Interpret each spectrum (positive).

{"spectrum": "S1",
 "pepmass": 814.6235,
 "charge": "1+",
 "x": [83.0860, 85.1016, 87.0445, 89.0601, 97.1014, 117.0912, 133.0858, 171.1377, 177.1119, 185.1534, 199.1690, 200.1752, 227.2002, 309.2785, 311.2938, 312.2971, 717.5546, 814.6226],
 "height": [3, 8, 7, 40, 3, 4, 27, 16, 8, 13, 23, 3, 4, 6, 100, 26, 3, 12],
 "ann": ["", "C6H13+", "C4H7O2+", "C4H9O2+", "", "C6H13O2+", "", "C10H19O2+", "", "C11H21O2+", "C12H23O2+", "", "C14H27O2+", "C20H37O2+", "C20H39O2+", "", "", "precursor"]}
Result: Best ion formula, uncertain: C42H88NO13+. This ion alone may not settle the call. (p = 0.75). RT = 364 s

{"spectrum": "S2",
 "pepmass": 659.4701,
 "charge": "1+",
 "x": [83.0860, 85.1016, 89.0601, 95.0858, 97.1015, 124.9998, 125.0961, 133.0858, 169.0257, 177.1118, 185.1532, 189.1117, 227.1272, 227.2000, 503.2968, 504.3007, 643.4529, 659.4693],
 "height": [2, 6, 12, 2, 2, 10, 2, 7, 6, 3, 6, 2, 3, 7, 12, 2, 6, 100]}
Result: Small ions: 97.1015 C7H13+, 95.0858 C7H11+, 89.0601 C4H9O2+, 85.1016 C6H13+, 83.0860 C6H11+. Possible markers: 89.0601 (polyethylene glycol unit). RT = 364 s

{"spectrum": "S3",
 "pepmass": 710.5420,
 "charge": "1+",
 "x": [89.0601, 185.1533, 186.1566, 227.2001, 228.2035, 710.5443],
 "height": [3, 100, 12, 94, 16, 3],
 "ann": ["", "C11H21O2+", "", "C14H27O2+", "", "precursor"]}
Result: Best ion formula, uncertain: C37H76NO11+. (p = 0.54). RT = 365 s

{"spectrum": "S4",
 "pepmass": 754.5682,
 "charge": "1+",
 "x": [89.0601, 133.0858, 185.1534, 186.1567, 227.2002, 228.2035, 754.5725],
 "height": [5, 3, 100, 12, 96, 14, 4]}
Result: Ranked ion formulas (unconfirmed): C39H80NO12+ (score 0.43, explains 77%). RT = 365 s

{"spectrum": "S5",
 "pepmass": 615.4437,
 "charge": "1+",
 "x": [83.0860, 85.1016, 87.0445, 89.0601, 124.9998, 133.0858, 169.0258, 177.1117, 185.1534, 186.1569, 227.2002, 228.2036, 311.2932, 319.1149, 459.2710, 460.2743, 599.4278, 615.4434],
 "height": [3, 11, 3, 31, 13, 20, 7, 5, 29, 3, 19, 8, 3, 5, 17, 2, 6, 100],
 "ann": ["C6H11+", "C6H13+", "C4H7O2+", "", "", "", "", "", "C11H21O2+", "", "C14H27O2+", "", "C20H39O2+", "", "", "", "", "precursor"]}
Result: Tentatively CCCCCCCCCCCCCCCCCC(=O)OCCOCCOCCOCCOCCOCCOCCO or a related isomer (C32H64O9, [M+Na]+). This ion alone may not settle the call. (p = 0.59). RT = 366 s

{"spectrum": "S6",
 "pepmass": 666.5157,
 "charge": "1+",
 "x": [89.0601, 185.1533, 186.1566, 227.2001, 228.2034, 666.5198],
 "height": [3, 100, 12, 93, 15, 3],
 "ann": ["", "C11H21O2+", "", "C14H27O2+", "", "precursor"]}
Result: Tentatively CCCCCCCCCCCC(=O)OCCOCCOCCOCCOCCOCCOCCOC(=O)CCCCCCCC or a related isomer (C35H68O10, [M+NH4]+). (p = 0.52). RT = 366 s.
Ranked candidates for C35H68O10 [M+NH4]+: CCCCCCCCCCCC(=O)OCCOCCOCCOCCOCCOCCOCCOC(=O)CCCCCCCC, p=0.37; something else, p=0.63

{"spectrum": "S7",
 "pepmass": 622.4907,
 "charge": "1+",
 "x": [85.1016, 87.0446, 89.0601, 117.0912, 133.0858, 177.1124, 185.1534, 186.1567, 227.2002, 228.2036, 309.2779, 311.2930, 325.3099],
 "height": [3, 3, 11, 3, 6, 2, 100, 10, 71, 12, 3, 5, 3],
 "ann": ["", "", "", "", "", "", "C11H21O2+", "", "C14H27O2+", "", "", "", ""]}
Result: Tentatively CCCCCCCCCCCC(=O)OCCOCCOCCOCCOCCOCCOC(=O)CCCCCCCC or a related isomer (C33H64O9, [M+NH4]+). Likely class: Fatty Acyls. (p = 0.52). RT = 369 s.
Ranked candidates for C33H64O9 [M+NH4]+: CCCCCCCCCCCC(=O)OCCOCCOCCOCCOCCOCCOC(=O)CCCCCCCC, p=0.36; something else, p=0.64

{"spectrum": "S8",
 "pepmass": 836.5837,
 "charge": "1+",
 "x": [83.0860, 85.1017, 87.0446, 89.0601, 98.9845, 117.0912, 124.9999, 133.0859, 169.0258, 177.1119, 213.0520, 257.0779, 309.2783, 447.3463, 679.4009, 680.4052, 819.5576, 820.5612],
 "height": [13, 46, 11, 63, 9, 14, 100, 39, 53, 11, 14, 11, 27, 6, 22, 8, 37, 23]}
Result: Losses from the precursor: NH3 to 819.5576. Small ions: 117.0912 C6H13O2+, 89.0601 C4H9O2+, 87.0446 C4H7O2+, 85.1017 C6H13+, 83.0860 C6H11+. Possible markers: 89.0601 (polyethylene glycol unit). RT = 378 s

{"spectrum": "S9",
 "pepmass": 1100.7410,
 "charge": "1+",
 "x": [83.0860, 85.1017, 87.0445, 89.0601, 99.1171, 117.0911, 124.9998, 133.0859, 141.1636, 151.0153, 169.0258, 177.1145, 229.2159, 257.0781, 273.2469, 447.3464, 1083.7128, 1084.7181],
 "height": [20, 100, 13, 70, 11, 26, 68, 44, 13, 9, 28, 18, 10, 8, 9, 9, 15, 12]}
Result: Losses from the precursor: NH3 to 1083.7128. Small ions: 141.1636 C10H21+, 117.0911 C6H13O2+, 99.1171 C7H15+, 89.0601 C4H9O2+, 87.0445 C4H7O2+, 85.1017 C6H13+, 83.0860 C6H11+. Possible markers: 89.0601 (polyethylene glycol unit). RT = 382 s

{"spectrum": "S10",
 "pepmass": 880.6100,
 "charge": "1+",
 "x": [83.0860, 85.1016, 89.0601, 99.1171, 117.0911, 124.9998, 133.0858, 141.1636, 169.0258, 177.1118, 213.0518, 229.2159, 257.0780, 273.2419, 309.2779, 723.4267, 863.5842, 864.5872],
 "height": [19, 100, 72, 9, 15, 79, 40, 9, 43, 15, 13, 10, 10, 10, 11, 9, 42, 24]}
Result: Losses from the precursor: NH3 to 863.5842. Small ions: 141.1636 C10H21+, 117.0911 C6H13O2+, 99.1171 C7H15+, 89.0601 C4H9O2+, 85.1016 C6H13+, 83.0860 C6H11+. Possible markers: 89.0601 (polyethylene glycol unit). RT = 385 s

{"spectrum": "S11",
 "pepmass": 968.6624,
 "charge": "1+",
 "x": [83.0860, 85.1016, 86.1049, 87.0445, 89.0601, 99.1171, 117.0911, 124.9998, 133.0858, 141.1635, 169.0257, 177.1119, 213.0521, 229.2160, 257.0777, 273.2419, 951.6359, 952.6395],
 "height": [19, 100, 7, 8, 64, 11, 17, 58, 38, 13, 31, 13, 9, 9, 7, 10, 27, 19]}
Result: Losses from the precursor: NH3 to 951.6359. Small ions: 141.1635 C10H21+, 117.0911 C6H13O2+, 99.1171 C7H15+, 89.0601 C4H9O2+, 87.0445 C4H7O2+, 85.1016 C6H13+, 83.0860 C6H11+. Possible markers: 89.0601 (polyethylene glycol unit). RT = 389 s

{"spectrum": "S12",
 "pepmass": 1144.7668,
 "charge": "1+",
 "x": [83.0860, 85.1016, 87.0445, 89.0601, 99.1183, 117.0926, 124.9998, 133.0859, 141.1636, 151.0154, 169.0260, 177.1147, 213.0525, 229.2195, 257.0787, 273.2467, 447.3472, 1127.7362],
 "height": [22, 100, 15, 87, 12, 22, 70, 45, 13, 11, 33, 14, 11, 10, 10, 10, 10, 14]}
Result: Small ions: 141.1636 C10H21+, 89.0601 C4H9O2+, 87.0445 C4H7O2+, 85.1016 C6H13+, 83.0860 C6H11+. Possible markers: 89.0601 (polyethylene glycol unit). RT = 393 s

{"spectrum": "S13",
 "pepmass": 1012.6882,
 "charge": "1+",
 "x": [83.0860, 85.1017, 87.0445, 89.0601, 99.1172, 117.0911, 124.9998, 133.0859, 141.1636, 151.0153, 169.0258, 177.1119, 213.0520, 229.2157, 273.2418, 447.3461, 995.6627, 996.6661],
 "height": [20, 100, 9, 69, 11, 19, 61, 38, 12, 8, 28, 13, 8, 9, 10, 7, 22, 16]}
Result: Losses from the precursor: NH3 to 995.6627. Small ions: 141.1636 C10H21+, 117.0911 C6H13O2+, 99.1172 C7H15+, 89.0601 C4H9O2+, 87.0445 C4H7O2+, 85.1017 C6H13+, 83.0860 C6H11+. Possible markers: 89.0601 (polyethylene glycol unit). RT = 395 s

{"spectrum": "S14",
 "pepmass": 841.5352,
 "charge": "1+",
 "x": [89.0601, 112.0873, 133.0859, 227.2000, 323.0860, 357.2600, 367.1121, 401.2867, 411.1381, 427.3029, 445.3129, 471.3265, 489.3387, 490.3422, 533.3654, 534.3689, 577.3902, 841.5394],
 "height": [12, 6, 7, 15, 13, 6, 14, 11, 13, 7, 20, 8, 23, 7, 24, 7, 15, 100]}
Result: Small ions: 89.0601 C4H9O2+. Possible markers: 89.0601 (polyethylene glycol unit). RT = 400 s

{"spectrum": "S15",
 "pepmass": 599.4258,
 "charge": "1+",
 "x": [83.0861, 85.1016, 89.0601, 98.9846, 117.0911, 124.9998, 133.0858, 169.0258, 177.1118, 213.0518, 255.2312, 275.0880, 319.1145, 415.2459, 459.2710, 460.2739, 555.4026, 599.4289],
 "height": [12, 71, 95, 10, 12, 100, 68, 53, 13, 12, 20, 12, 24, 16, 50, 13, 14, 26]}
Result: Small ions: 117.0911 C6H13O2+, 89.0601 C4H9O2+, 85.1016 C6H13+, 83.0861 C6H11+. Possible markers: 89.0601 (polyethylene glycol unit). RT = 402 s

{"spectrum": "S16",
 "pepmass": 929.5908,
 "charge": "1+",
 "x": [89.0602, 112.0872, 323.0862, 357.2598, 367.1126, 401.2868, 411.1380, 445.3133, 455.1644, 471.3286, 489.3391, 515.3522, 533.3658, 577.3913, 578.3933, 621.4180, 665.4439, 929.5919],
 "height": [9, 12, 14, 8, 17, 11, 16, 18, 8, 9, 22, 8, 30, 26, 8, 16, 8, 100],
 "ann": ["C4H9O2+", "", "", "", "", "C20H42NaO6+", "", "C22H46NaO7+", "", "", "", "", "C26H54NaO9+", "C28H58NaO10+", "", "C30H62NaO11+", "C32H66NaO12+", "precursor"]}
Result: Ion C44H91NaO16P+, likely [M+Na]+ of C44H91O16P; structure open. This ion alone may not settle the call. (p = 0.79). RT = 405 s

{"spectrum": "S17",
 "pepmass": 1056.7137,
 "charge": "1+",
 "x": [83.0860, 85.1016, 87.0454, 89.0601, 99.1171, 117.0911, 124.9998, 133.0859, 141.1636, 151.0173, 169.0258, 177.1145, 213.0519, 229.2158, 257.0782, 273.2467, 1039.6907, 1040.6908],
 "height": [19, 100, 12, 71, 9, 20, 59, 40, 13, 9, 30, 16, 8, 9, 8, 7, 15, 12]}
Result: Losses from the precursor: NH3 to 1039.6907. Small ions: 141.1636 C10H21+, 117.0911 C6H13O2+, 99.1171 C7H15+, 89.0601 C4H9O2+, 85.1016 C6H13+, 83.0860 C6H11+. Possible markers: 89.0601 (polyethylene glycol unit). RT = 408 s

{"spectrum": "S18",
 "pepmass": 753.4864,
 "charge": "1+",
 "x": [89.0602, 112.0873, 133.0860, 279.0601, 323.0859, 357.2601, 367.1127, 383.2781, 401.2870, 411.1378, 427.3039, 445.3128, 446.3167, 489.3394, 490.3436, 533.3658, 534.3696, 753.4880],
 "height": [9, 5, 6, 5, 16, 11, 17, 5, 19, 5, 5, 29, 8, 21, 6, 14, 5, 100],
 "ann": ["C4H9O2+", "", "", "C8H17NaO7P+", "", "C18H38NaO5+", "", "", "C20H42NaO6+", "", "C22H44NaO6+", "C22H46NaO7+", "", "C24H50NaO8+", "", "C26H54NaO9+", "", "precursor"]}
Result: Likely CCCCCCCCCCOCCOCCOCCOCCOP(=O)(O)OCCOCCOCCOCCOCCCCCCCCCC or a close isomer (C36H75O12P, [M+Na]+). Likely class: Organic phosphoric acids and derivatives. This ion alone may not settle the call. (p = 0.70). RT = 412 s

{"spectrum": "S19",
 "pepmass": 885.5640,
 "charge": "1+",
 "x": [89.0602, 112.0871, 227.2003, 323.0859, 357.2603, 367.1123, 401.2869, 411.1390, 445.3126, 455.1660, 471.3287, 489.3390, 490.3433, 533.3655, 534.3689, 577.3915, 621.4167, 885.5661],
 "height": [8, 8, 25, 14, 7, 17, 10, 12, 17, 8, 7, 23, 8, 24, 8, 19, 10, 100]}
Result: Small ions: 89.0602 C4H9O2+. Possible markers: 89.0602 (polyethylene glycol unit). RT = 421 s

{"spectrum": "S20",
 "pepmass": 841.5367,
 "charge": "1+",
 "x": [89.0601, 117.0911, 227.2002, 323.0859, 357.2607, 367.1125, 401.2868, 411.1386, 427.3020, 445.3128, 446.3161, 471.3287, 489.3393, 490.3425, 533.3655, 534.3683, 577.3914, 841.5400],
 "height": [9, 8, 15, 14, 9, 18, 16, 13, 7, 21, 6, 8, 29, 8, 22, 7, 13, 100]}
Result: Small ions: 117.0911 C6H13O2+, 89.0601 C4H9O2+. Possible markers: 89.0601 (polyethylene glycol unit). RT = 422 s

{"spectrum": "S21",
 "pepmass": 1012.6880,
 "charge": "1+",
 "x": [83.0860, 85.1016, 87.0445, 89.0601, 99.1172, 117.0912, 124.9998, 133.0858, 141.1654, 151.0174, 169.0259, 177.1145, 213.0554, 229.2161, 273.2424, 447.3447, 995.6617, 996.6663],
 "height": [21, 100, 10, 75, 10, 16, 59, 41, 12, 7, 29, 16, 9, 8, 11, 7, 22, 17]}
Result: Losses from the precursor: NH3 to 995.6617. Small ions: 117.0912 C6H13O2+, 99.1172 C7H15+, 89.0601 C4H9O2+, 87.0445 C4H7O2+, 85.1016 C6H13+, 83.0860 C6H11+. Possible markers: 89.0601 (polyethylene glycol unit). RT = 426 s

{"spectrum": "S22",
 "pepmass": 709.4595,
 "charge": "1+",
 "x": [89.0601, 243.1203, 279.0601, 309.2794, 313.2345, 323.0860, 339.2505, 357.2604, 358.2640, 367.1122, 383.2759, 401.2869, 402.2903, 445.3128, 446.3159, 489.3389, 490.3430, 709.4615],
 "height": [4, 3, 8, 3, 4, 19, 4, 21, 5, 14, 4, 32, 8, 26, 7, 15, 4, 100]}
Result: Small ions: 89.0601 C4H9O2+. RT = 435 s

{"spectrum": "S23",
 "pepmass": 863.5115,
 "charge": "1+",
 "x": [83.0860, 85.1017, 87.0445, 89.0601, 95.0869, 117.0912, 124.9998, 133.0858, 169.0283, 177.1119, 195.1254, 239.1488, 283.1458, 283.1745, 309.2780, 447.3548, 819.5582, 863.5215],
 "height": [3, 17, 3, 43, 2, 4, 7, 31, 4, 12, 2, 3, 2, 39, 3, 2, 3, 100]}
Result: Small ions: 117.0912 C6H13O2+, 89.0601 C4H9O2+, 87.0445 C4H7O2+, 85.1017 C6H13+, 83.0860 C6H11+. Possible markers: 89.0601 (polyethylene glycol unit). RT = 437 s

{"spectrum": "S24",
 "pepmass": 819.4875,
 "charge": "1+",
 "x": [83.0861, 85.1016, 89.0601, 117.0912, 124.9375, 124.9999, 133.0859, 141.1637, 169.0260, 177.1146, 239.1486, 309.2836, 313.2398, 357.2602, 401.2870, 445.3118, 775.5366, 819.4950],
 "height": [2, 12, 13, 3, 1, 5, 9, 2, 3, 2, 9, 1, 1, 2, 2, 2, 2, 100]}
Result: Small ions: 141.1637 C10H21+, 117.0912 C6H13O2+, 89.0601 C4H9O2+, 85.1016 C6H13+, 83.0861 C6H11+. Possible markers: 89.0601 (polyethylene glycol unit). RT = 439 s

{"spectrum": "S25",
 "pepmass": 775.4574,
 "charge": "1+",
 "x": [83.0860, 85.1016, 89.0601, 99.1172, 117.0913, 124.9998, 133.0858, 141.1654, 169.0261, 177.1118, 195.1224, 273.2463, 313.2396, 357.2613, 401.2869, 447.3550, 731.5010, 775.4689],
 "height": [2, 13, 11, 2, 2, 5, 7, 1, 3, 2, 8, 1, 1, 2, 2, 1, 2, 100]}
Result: Small ions: 117.0913 C6H13O2+, 99.1172 C7H15+, 89.0601 C4H9O2+, 85.1016 C6H13+, 83.0860 C6H11+. Possible markers: 89.0601 (polyethylene glycol unit). RT = 439 s

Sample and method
Listed for the study as a whole: Homo sapiens, environmental samples
Acquired on: Orbitrap (Q-Exactive)
Study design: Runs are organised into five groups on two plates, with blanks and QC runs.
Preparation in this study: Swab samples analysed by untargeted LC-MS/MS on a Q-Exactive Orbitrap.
Material: swab
